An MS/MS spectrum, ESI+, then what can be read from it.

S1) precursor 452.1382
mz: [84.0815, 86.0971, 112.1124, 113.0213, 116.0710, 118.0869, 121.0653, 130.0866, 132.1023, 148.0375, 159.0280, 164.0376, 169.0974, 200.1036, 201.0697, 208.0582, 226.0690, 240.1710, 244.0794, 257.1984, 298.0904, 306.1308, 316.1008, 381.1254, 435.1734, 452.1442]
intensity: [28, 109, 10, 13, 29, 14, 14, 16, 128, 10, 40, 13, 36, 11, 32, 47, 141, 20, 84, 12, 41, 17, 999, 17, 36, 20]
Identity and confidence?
By mass alone: 132.1023 C6H14NO2+, 86.0971 C5H12N+. Retention 27 s.

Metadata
Organism or sample type: Mus musculus
MS platform: Q Exactive
Study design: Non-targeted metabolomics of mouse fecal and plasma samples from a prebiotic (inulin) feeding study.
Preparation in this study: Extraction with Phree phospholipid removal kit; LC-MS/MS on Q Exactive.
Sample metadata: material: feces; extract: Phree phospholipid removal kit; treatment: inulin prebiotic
Data set: Plasma and Fecal Samples
